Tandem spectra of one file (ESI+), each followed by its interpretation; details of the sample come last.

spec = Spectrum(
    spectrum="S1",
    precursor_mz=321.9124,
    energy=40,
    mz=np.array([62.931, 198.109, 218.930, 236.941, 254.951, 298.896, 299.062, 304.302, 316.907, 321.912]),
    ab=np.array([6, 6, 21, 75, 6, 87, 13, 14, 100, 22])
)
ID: Reads as inorganic or metal-containing ion. It comes off at 12.0 min.

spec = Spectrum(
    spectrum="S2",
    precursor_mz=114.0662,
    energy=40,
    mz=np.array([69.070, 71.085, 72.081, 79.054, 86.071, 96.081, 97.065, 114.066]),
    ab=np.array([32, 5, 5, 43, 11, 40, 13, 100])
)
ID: Composition C4H8N3O+; not identified further. This ion alone may not settle the call. The spectrum may be mixed. It comes off at 12.0 min.

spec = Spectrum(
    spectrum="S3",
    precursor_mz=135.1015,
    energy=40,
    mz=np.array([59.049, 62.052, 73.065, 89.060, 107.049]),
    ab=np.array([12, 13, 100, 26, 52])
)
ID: C6H15O3+; most likely C6H14O3 as [M+H]+. No structure assigned. Class: Organooxygen compounds. It comes off at 12.0 min.
Peaks: 89.060: C4H9O2+ (loss of C2H6O); 73.065: C4H9O+ (loss of C2H6O2); 59.049: C3H7O+ (loss of C3H8O2)
Candidates for C6H14O3 [M+H]+, with the chance of each: 2-(2-Ethoxyethoxy)ethanol, CCOCCOCCO, p=0.48; something else, p=0.52

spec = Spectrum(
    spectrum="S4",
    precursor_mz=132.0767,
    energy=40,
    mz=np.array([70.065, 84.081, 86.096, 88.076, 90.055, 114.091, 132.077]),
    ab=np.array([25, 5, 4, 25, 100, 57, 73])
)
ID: [M+H]+ of C4H9N3O2, probably Creatine, CN(CC(=O)O)C(=N)N. The spectrum may be mixed. It comes off at 12.0 min.

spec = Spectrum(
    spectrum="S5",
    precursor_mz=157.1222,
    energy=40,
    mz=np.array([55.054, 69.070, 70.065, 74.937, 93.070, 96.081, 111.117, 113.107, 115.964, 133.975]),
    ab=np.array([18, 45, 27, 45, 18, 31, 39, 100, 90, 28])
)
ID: Mass differences fit CH2O2 to 111.117. Small ions: 113.107 C6H13N2+, 111.117 C8H15+, 96.081 C6H10N+, 69.070 C5H9+, 55.054 C4H7+. The spectrum may be mixed. It comes off at 12.0 min.

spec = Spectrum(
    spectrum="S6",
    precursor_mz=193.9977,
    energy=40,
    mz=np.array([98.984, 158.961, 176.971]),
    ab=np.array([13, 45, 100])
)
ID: [M+NH4]+ of CH6O6P2, probably Medronic acid, O=P(O)(O)CP(=O)(O)O. Class: Organic phosphonic acids and derivatives. It comes off at 12.0 min.
Peaks: 176.971: CH7O6P2+ (loss of NH3); 158.961: CH5O5P2+ (loss of H2O + NH3)
Candidates for CH6O6P2 [M+NH4]+, with the chance of each: Medronic acid, O=P(O)(O)CP(=O)(O)O, p=0.80; something else, p=0.20

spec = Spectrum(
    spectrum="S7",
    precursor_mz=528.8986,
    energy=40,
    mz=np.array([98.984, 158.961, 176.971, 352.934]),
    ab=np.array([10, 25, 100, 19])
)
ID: Reads as inorganic or metal-containing ion. It comes off at 12.0 min.

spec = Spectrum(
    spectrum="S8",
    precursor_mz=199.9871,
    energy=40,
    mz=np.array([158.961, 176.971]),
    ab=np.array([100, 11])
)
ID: Tentative composition C3H8NO5P2+. It comes off at 12.0 min.
Peaks: 158.961: CH5O5P2+ (loss of C2H3N)

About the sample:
Mass spectrometer: Thermo Q Exactive HF-X Orbitrap
Run type: pooled QC
Method: data-dependent MS/MS, positive mode
This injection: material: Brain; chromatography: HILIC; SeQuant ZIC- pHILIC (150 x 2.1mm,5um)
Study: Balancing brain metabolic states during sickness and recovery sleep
